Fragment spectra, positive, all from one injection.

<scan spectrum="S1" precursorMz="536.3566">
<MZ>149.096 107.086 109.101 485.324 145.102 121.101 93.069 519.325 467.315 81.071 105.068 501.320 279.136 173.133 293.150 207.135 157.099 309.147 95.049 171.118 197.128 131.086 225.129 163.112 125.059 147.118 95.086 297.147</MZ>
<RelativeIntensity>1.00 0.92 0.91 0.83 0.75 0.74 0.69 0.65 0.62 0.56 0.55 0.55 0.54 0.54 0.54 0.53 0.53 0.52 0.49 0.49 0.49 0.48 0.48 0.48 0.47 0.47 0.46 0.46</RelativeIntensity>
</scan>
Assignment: The ion is C30H50NO7+. Eluted at 5.1 min.

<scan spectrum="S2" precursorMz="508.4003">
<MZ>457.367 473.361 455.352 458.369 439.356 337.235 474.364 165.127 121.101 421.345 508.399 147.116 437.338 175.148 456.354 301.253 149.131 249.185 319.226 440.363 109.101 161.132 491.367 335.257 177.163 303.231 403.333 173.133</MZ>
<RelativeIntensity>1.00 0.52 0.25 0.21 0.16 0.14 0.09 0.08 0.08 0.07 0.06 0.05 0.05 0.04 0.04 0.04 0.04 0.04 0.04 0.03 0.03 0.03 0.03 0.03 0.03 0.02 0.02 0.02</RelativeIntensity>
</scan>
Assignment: Likely formula C30H50O5 ([M+NH4]+, ion C30H54NO5+). Eluted at 5.4 min.

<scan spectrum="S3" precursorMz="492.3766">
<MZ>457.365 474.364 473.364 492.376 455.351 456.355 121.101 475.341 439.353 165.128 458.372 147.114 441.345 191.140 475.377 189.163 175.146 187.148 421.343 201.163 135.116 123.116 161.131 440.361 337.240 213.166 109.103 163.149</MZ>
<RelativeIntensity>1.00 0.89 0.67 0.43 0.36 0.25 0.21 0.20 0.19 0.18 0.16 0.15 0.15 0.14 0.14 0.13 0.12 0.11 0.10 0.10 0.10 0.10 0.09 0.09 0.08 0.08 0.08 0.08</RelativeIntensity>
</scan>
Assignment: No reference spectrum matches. Formula: undetermined. Losses from the precursor: H2O to 474.364, 2 H2O to 456.355. Fragments with one fitting formula: 135.116 C10H15+, 123.116 C9H15+. Eluted at 5.3 min.

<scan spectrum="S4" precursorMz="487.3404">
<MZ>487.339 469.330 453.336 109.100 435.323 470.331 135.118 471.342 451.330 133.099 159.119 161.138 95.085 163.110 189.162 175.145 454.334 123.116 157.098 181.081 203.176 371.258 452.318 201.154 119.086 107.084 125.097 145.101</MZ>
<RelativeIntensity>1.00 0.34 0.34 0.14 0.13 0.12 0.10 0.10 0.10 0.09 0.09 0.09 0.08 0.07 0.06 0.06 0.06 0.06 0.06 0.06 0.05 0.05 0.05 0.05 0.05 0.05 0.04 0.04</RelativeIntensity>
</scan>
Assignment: The ion is C30H47O5+. Eluted at 5.2 min.

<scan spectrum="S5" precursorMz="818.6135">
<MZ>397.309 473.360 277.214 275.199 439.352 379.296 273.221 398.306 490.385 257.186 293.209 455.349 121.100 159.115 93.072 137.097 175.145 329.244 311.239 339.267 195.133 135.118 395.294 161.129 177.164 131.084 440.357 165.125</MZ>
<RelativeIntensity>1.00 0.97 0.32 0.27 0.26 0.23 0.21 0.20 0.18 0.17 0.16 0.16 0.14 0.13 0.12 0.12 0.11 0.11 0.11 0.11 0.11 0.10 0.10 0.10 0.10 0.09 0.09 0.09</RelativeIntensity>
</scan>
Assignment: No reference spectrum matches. Formula: undetermined. Fragments with one fitting formula: 131.084 C10H11+. Eluted at 5.4 min.

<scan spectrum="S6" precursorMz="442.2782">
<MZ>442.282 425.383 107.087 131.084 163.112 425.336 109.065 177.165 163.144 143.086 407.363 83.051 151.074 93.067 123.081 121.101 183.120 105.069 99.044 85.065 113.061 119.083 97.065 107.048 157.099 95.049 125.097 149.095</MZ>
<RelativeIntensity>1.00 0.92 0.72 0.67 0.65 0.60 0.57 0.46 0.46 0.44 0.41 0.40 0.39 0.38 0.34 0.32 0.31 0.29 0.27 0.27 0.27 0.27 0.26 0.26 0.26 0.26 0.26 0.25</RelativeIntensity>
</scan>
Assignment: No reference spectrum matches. Formula: undetermined. Fragments with one fitting formula: 149.095 C10H13O+, 131.084 C10H11+, 109.065 C7H9O+, 107.048 C7H7O+, 105.069 C8H9+, 99.044 C5H7O2+, 97.065 C6H9O+, 95.049 C6H7O+. Eluted at 4.8 min.

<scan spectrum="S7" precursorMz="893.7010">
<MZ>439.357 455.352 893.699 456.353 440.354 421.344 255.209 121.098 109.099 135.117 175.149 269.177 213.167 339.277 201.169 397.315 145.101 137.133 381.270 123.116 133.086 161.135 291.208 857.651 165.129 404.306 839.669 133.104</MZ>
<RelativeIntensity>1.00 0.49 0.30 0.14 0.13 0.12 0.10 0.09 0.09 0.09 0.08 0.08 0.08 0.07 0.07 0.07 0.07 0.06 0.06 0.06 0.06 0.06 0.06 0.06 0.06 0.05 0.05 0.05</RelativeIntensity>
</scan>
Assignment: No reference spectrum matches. Formula: undetermined. Fragments with one fitting formula: 145.101 C11H13+, 123.116 C9H15+. Eluted at 5.1 min.

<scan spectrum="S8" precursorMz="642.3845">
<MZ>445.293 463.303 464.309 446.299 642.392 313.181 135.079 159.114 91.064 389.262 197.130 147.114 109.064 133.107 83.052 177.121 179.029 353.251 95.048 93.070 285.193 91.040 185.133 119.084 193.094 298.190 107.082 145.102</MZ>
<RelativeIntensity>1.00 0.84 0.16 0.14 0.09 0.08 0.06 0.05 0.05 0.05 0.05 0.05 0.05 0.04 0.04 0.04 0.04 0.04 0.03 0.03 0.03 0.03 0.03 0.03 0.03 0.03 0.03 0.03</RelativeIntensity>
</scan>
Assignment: Likely formula C33H52O11 ([M+NH4]+, ion C33H56NO11+). Eluted at 5.1 min.
Peak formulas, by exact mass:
463.303: C27H43O6+
446.299: C27H42O5+•
445.293: C27H41O5+
135.079: C9H11O+
109.064: C7H9O+

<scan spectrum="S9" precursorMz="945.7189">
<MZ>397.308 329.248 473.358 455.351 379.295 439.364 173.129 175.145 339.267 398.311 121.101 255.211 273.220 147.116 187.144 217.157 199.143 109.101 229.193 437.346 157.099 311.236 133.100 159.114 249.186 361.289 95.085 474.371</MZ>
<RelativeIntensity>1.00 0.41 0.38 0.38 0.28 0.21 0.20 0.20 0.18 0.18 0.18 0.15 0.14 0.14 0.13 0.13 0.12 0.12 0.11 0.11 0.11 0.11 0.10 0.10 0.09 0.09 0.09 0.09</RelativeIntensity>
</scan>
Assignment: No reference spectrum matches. Formula: undetermined. Fragments with one fitting formula: 147.116 C11H15+, 109.101 C8H13+, 95.085 C7H11+. Eluted at 5.4 min.

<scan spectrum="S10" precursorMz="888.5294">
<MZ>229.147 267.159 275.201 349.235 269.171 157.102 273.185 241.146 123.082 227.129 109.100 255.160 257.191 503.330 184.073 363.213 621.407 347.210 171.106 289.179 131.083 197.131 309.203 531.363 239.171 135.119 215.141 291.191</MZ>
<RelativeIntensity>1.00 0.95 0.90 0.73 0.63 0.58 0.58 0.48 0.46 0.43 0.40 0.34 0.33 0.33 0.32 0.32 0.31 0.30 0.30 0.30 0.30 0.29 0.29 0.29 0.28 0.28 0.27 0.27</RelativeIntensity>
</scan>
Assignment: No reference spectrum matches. Formula: undetermined. Eluted at 5.1 min.

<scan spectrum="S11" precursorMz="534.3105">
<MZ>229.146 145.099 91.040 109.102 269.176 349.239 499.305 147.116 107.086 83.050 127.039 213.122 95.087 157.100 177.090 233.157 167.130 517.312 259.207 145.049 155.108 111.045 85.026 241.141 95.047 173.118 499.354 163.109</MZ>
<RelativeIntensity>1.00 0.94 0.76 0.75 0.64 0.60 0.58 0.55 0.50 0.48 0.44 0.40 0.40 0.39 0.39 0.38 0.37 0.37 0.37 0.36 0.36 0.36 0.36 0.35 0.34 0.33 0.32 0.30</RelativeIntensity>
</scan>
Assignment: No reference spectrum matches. Formula: undetermined. Fragments with one fitting formula: 157.100 C12H13+, 147.116 C11H15+. Eluted at 4.8 min.

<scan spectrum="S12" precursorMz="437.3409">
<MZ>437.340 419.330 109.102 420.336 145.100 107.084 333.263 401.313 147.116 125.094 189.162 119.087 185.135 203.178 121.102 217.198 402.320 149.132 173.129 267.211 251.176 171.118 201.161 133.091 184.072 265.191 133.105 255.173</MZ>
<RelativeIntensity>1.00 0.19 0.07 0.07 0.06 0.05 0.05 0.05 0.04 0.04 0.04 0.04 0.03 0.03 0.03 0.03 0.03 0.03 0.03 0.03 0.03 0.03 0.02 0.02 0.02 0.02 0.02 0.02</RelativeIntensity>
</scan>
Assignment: The ion is C30H45O2+. Eluted at 5.4 min.

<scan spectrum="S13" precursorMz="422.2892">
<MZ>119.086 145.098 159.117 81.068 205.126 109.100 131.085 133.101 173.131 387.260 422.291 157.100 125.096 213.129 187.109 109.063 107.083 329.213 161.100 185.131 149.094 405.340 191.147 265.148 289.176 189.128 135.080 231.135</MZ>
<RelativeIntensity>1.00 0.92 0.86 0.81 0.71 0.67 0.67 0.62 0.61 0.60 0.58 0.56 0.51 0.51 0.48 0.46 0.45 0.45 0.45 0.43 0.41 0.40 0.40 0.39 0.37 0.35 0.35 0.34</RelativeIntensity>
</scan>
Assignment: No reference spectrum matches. Formula: undetermined. Fragments with one fitting formula: 173.131 C13H17+, 157.100 C12H13+, 135.080 C9H11O+, 131.085 C10H11+, 119.086 C9H11+, 109.100 C8H13+. Eluted at 4.8 min.

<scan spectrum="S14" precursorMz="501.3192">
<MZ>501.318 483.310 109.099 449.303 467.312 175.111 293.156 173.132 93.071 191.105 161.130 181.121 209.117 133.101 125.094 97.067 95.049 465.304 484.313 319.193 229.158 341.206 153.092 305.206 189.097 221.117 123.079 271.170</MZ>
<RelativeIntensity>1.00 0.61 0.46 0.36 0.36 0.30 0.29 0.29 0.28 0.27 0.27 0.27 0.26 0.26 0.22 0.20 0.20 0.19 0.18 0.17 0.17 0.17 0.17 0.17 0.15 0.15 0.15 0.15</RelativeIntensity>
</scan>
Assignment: Best ion formula, uncertain: C30H45O6+. Eluted at 5.1 min.

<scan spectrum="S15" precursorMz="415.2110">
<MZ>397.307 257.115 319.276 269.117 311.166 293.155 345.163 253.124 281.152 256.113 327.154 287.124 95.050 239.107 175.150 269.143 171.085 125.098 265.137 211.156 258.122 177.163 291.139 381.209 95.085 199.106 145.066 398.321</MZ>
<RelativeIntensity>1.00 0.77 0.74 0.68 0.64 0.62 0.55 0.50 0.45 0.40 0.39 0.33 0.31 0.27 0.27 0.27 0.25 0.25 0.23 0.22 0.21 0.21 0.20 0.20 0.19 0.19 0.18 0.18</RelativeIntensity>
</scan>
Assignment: The ion is C24H31O6+. A better scan would help confirm this. Eluted at 5.2 min.

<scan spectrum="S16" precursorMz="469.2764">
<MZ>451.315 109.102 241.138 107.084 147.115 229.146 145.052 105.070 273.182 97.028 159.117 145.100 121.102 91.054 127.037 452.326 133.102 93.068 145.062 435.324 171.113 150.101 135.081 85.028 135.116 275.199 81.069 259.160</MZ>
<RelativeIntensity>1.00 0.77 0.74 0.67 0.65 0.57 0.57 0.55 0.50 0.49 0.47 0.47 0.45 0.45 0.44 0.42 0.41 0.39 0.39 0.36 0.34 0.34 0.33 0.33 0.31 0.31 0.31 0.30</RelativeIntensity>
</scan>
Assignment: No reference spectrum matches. Formula: undetermined. Fragments with one fitting formula: 159.117 C12H15+, 150.101 C8H12N3+, 145.100 C11H13+, 135.116 C10H15+, 107.084 C8H11+, 105.070 C8H9+, 97.028 C5H5O2+, 91.054 C7H7+, 85.028 C4H5O2+, 81.069 C6H9+. Possible markers: 91.054 (benzyl or tropylium). Eluted at 5.1 min.

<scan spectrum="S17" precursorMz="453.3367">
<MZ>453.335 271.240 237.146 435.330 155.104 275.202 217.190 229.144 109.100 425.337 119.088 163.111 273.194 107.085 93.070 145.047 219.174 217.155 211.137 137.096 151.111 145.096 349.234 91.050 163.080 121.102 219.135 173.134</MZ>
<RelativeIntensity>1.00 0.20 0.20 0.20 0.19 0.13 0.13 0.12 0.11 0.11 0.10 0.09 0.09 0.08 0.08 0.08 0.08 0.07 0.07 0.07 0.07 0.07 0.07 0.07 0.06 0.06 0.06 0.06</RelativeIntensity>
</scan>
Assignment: Best ion formula, uncertain: C30H45O3+. Eluted at 5.2 min.

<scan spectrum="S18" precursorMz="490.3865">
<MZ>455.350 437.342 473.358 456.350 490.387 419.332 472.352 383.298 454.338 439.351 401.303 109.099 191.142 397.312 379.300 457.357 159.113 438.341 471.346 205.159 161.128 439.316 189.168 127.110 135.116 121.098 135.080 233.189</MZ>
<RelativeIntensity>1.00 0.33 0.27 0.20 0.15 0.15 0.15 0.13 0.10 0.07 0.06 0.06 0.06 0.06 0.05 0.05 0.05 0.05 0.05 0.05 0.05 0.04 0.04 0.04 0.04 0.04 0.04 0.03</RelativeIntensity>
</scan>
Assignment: Likely formula C30H48O4 ([M+NH4]+, ion C30H52NO4+). A better scan would help confirm this. Eluted at 4.8 min.
Peak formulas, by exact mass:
490.387: C30H52NO4+ (precursor)
473.358: C30H49O4+ (loss of NH3)
472.352: C30H48O4+•
455.350: C30H47O3+ (loss of H2O + NH3)
401.303: C26H41O3+ (loss of C4H11NO)
191.142: C13H19O+

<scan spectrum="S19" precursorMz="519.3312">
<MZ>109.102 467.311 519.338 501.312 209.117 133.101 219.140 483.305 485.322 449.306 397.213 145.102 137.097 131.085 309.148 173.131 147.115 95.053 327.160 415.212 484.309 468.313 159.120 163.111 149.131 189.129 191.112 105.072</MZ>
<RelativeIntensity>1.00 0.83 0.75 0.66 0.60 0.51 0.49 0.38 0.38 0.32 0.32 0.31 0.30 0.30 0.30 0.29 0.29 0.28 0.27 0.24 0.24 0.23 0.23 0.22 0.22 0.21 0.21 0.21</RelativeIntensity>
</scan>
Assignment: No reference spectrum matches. Formula: undetermined. Fragments with one fitting formula: 173.131 C13H17+, 163.111 C11H15O+, 149.131 C11H17+, 131.085 C10H11+. Eluted at 5.0 min.

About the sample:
Organism or sample type: Euphorbia amygdaloides
Acquired on: Maxis II q-TOF
Preparation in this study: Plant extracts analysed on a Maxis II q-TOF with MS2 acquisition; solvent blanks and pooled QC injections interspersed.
Data set: Various plant parts
Tags: Euphorbia, LC-MS
MassIVE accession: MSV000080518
